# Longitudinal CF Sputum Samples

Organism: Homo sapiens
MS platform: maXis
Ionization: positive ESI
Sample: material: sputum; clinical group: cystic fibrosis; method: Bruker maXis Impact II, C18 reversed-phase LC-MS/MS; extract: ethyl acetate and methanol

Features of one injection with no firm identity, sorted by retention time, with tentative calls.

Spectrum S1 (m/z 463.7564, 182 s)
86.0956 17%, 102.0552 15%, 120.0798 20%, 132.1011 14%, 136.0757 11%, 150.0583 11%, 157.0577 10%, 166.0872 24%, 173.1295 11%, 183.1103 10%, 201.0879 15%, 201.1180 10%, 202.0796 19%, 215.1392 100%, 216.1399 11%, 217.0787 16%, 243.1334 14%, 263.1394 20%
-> Fragments with one fitting formula: 136.0757 C8H10NO+, 102.0552 C4H8NO2+, 86.0956 C5H12N+. Commonly read as 86.0956 (leucine or isoleucine immonium), though other structures fit. No confident formula. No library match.

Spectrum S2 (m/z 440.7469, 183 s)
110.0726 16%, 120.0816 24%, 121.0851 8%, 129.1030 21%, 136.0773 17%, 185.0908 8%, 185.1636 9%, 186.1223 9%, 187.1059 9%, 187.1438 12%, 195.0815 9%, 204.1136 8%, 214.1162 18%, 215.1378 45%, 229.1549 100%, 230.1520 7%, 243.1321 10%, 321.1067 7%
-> No confident formula. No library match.

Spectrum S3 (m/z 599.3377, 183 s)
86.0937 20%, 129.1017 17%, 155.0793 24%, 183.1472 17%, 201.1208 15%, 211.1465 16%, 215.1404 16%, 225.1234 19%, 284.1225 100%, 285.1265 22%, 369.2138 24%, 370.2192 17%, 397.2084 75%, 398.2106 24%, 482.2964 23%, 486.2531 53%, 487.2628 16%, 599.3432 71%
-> Fragments with one fitting formula: 129.1017 C6H13N2O+. No confident formula. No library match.

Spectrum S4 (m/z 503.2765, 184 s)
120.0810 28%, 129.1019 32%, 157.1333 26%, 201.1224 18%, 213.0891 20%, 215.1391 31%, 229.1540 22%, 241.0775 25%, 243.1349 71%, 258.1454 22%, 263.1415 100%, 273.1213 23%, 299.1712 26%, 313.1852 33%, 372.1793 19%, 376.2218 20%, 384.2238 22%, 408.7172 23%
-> Fragments with one fitting formula: 157.1333 C8H17N2O+, 129.1019 C6H13N2O+, 120.0810 C8H10N+. Commonly read as 120.0810 (phenylalanine immonium), though other structures fit. No confident formula. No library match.

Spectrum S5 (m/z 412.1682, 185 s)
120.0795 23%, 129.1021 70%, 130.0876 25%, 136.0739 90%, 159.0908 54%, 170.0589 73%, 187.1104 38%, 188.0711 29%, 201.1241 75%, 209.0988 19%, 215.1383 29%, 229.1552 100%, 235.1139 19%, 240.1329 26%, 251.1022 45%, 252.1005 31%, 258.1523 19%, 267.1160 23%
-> Fragments with one fitting formula: 159.0908 C10H11N2+, 129.1021 C6H13N2O+. Commonly read as 159.0908 (tryptophan immonium), though other structures fit. No confident formula. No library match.

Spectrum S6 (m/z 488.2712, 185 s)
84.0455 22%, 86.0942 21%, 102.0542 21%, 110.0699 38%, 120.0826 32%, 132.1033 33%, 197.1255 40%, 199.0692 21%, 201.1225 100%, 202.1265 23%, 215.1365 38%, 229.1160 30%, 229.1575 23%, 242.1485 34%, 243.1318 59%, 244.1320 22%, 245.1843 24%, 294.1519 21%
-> Best ion formula, uncertain: C21H38N5O8+. This scan alone may not settle the call. Confidence 0.67.

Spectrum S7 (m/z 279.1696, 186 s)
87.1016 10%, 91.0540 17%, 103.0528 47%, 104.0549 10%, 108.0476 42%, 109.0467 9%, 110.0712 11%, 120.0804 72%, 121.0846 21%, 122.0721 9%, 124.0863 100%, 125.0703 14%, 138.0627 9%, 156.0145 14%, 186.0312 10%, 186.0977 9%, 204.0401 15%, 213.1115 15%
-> Peaks explained: 125.0703 C6H9N2O+, 120.0804 C8H10N+, 91.0540 C7H7+. C15H23N2O3+; most likely C15H22N2O3 as [M+H]+. No structure assigned. Some main peaks are unassigned, so the spectrum may be mixed.

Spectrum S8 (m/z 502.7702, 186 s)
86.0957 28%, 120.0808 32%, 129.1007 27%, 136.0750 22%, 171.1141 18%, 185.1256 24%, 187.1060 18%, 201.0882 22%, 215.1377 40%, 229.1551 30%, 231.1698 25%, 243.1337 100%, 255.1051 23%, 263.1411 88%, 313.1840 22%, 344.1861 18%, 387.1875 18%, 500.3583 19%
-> Fragments with one fitting formula: 120.0808 C8H10N+, 86.0957 C5H12N+. Commonly read as 120.0808 (phenylalanine immonium), 86.0957 (leucine or isoleucine immonium), though other structures fit. No confident formula. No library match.

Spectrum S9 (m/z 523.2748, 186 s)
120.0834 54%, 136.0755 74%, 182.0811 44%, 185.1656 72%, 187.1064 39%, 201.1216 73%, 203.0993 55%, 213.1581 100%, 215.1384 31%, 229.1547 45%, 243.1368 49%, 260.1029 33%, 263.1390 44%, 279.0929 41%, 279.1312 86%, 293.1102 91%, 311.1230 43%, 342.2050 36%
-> Main product ions: 243.1368 C16H19O2+, 229.1547 C11H21N2O3+, 136.0755 C8H10NO+. C25H39N4O8+; most likely C25H38N4O8 as [M+H]+. No structure assigned. Class: Polypeptides. Confidence 0.92.

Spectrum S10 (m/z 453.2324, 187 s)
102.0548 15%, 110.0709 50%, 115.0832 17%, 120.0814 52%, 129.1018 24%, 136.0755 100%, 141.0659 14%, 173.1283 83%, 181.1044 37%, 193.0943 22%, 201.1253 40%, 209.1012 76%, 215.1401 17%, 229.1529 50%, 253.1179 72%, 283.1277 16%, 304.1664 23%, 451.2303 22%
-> Best ion formula, uncertain: C21H33N4O7+. This scan alone may not settle the call. Confidence 0.79.
Structure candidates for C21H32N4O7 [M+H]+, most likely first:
  CC(C)CC(NC(=O)C(N)CO)C(=O)NC(Cc1ccc(O)cc1)C(=O)NC(C)C(=O)O: 0.11
  none of these: 0.89

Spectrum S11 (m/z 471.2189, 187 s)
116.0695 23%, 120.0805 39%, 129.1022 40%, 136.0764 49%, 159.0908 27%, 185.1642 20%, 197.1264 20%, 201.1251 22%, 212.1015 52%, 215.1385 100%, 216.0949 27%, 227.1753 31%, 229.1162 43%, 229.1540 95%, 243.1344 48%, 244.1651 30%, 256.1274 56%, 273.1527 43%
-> Fragments with one fitting formula: 159.0908 C10H11N2+, 129.1022 C6H13N2O+, 120.0805 C8H10N+. Commonly read as 159.0908 (tryptophan immonium), 120.0805 (phenylalanine immonium), though other structures fit. No confident formula. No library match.

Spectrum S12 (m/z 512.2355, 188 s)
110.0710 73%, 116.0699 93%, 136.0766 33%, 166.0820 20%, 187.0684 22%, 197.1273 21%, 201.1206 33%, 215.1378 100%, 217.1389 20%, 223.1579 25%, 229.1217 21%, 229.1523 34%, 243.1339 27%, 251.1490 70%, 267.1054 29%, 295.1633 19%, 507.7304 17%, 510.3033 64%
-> Fragments with one fitting formula: 116.0699 C5H10NO2+, 110.0710 C5H8N3+. Commonly read as 110.0710 (histidine immonium), though other structures fit. No confident formula. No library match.

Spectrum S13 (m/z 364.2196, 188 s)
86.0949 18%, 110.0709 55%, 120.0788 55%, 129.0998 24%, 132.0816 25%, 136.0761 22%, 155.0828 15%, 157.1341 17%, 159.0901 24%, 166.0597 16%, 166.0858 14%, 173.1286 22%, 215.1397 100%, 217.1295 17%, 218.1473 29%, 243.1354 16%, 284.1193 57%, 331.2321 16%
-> Fragments with one fitting formula: 173.1286 C8H17N2O2+, 110.0709 C5H8N3+. Commonly read as 110.0709 (histidine immonium), though other structures fit. No confident formula. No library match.

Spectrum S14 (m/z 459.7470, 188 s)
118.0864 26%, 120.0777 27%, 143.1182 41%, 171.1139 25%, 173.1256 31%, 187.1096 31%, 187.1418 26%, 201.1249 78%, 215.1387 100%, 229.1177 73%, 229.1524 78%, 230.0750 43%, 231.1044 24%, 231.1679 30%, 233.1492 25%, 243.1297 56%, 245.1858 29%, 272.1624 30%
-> Fragments with one fitting formula: 143.1182 C7H15N2O+, 118.0864 C5H12NO2+. No confident formula. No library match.

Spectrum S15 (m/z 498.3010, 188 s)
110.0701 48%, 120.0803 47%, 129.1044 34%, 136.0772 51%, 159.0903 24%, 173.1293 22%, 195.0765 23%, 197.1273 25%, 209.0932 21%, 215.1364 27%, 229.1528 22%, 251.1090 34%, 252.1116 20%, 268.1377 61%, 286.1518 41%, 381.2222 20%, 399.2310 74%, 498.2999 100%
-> C22H40N7O6+; most likely C22H39N7O6 as [M+H]+. No structure assigned. This scan alone may not settle the call. Confidence 0.88.
Structure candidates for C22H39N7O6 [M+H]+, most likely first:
  CC(C)CC(NC(=O)C(CCCNC(=N)N)NC(=O)C1CCC(=O)N1)C(=O)NC(C(=O)O)C(C)C (in silico): 0.10
  CCC(C)C(NC(=O)C(CCCNC(=N)N)NC(=O)C1CCC(=O)N1)C(=O)NC(C(=O)O)C(C)C (in silico): 0.04
  none of these: 0.86
